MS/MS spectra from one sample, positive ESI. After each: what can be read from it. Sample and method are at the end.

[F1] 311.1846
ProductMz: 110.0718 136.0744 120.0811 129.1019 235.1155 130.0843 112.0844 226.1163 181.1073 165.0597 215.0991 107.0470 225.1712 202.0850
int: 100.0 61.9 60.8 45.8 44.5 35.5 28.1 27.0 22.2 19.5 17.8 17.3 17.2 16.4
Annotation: Small ions: 129.1019 C6H13N2O+, 120.0811 C8H10N+. No confident formula. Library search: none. Observed at 2.8 min.

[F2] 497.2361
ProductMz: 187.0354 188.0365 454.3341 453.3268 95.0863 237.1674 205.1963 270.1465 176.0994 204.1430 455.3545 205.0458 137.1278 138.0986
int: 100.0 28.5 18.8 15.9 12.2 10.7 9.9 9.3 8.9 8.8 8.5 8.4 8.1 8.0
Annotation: No confident formula. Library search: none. Observed at 11.0 min.

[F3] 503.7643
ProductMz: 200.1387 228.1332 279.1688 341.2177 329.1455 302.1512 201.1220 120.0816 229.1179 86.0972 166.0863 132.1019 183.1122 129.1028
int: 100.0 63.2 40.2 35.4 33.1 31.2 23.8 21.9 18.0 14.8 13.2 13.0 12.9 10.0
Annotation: Small ions: 166.0863 C9H12NO2+, 132.1019 C6H14NO2+. No confident formula. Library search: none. Observed at 4.3 min.

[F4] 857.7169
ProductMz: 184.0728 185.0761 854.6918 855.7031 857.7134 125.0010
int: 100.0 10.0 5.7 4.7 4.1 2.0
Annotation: A weak lead: PC O-42:2, C50H98NO7P, [M+H]+. The selected precursor is its M+1 isotope peak. Estimated probability 0.67. Observed at 9.1 min.

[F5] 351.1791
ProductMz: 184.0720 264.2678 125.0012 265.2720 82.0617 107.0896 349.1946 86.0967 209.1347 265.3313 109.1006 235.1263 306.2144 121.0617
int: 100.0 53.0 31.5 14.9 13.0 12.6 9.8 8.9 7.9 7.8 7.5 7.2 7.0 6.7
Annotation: Small ions: 109.1006 C8H13+, 86.0967 C5H12N+. No confident formula. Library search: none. Observed at 10.4 min.

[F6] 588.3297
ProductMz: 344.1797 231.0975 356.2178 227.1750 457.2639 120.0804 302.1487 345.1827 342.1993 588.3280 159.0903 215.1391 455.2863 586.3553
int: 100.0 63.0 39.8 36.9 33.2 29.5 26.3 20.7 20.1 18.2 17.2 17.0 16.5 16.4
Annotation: Small ions: 120.0804 C8H10N+. No confident formula. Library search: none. Observed at 4.1 min.

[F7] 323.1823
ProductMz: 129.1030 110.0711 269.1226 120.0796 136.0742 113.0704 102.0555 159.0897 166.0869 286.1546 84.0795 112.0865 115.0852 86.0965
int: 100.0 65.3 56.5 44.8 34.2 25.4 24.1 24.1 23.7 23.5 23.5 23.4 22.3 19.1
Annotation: Small ions: 113.0704 C5H9N2O+, 112.0865 C5H10N3+, 110.0711 C5H8N3+, 86.0965 C5H12N+. No confident formula. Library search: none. Observed at 3.0 min.

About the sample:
Organism: Homo sapiens
Mass spectrometer: maXis
Extract: ethyl acetate and methanol
Clinical group: cystic fibrosis
Material: sputum
Method: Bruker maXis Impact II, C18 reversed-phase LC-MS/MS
Project: Longitudinal CF Sputum Samples
